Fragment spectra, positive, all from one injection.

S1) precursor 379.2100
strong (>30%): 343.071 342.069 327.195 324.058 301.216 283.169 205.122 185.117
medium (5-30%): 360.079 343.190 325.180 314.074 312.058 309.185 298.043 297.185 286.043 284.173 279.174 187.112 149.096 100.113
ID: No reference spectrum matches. Formula: undetermined. Neutral losses: 2 H2O to 343.190, 3 H2O to 325.180. Small ions: 149.096 C10H13O+, 100.113 C6H14N+. Retention 29.4 min.

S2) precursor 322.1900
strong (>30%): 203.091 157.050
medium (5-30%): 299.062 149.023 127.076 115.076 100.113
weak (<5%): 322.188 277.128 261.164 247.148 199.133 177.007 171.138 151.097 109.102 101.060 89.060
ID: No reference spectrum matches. Formula: undetermined. Small ions: 127.076 C7H11O2+, 115.076 C6H11O2+, 100.113 C6H14N+. Retention 29.4 min.

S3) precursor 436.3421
strong (>30%): 149.023 [C8H5O3+]
medium (5-30%): 418.154 417.150 167.034 [C8H7O4+] 157.083 71.086 [C5H11+]
weak (<5%): 98.985 93.055 57.071 [C4H9+]
ID: Likely formula C26H42O4 ([M+NH4]+, ion C26H46NO4+). Likely class: Benzene and substituted derivatives. (p = 0.91). Retention 29.4 min.
Candidates for C26H42O4 [M+NH4]+, with the chance of each: Dinonyl phthalate, CCCCCCCCCOC(=O)c1ccccc1C(=O)OCCCCCCCCC (0.11) | Octyl decyl phthalate, CCCCCCCCCCOC(=O)c1ccccc1C(=O)OCCCCCCCC (0.05) | 1-O-heptyl 2-O-undecyl benzene-1,2-dicarboxylate, CCCCCCCCCCCOC(=O)c1ccccc1C(=O)OCCCCCCC (0.04) | bis(2-ethylheptyl) benzene-1,2-dicarboxylate, CCCCCC(CC)COC(=O)c1ccccc1C(=O)OCC(CC)CCCCC (0.03) | none of these (0.77)

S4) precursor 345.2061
strong (>30%): 345.206 [C21H29O4+ precursor] 327.195 327.159 309.185 [C21H25O2+ loss of 2 H2O] 299.201 [C20H27O2+ loss of CH2O2] 285.185 [C19H25O2+ loss of C2H4O2] 127.076 [C7H11O2+]
medium (5-30%): 291.175 [C21H23O+ loss of 3 H2O] 289.180 285.149 [C18H21O3+ loss of C3H8O] 284.173 283.169 [C19H23O2+ loss of C2H6O2] 281.190 [C20H25O+ loss of CH2O2 + H2O] 273.149 [C17H21O3+ loss of C4H8O] 271.169 [C18H23O2+ loss of C3H6O2] 267.174 [C19H23O+ loss of C2H6O3] 255.138 [C17H19O2+ loss of C4H10O2] 253.159 [C18H21O+ loss of C3H8O3] 240.123 237.127 225.127 [C16H17O+ loss of C5H12O3] 185.096 [C13H13O+ loss of C8H16O3]
ID: Ion formula C21H29O4+; adduct and structure open. (p = 1.00). Retention 29.3 min.
Candidates, with the chance of each: Hydrocortisone, CC12CCC(=O)C=C1CCC1C2C(O)CC2(C)C1CCC2(O)C(=O)CO as [M+H-H2O]+ (0.14) | Poststerone, CC(=O)C1CCC2(O)C3=CC(=O)C4CC(O)C(O)CC4(C)C3CCC12C as [M+H-H2O]+ (0.09) | CC1OC2C(=O)C3C(CC=C4CC(O)CCC43C)C3C(=O)CC1C23C as [M+H]+ (0.08) | 21-Deoxycortisone, CC(=O)C1(O)CCC2C3CCC4=CC(=O)CCC4(C)C3C(=O)CC21C as [M+H]+ (0.07) | Anecortave, CC12CCC(=O)C=C1CCC1C2=CCC2(C)C1CCC2(O)C(=O)CO as [M+H]+ (0.06) | none of these (0.56)

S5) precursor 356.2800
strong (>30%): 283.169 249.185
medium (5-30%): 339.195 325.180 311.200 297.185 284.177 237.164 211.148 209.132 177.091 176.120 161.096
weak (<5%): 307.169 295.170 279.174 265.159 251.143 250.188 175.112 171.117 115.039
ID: Best ion formula, uncertain: C20H38NO4+. A better scan would help confirm this. Much of the strong signal is not assigned to this ion. Retention 29.5 min.

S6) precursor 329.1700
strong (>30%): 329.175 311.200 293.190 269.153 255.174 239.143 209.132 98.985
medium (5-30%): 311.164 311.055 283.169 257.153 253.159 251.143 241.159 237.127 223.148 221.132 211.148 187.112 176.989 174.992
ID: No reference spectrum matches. Formula: undetermined. Retention 29.4 min.

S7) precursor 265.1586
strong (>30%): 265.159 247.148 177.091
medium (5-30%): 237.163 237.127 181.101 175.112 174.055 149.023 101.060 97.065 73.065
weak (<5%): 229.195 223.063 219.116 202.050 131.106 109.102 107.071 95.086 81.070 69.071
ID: Best ion formula, uncertain: C19H21O+. Retention 29.5 min.

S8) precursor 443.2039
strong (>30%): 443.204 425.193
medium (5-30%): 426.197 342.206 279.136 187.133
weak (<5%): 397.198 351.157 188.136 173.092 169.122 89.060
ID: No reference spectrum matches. Formula candidates: C20H31N2O9+ (74% of fragment height). Retention 29.5 min.

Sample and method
Organism: Aspergillus nidulans
MS platform: Q Exactive
Preparation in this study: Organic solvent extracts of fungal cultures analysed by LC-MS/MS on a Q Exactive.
Strain: FGSC A4
Genotype: wild type
Extract: organic solvent extract
Data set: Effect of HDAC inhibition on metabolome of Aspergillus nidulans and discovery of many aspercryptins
Tags: HDAC inhibition, natural products, Secondary Metabolites, aspercryptin, fellutamide
MassIVE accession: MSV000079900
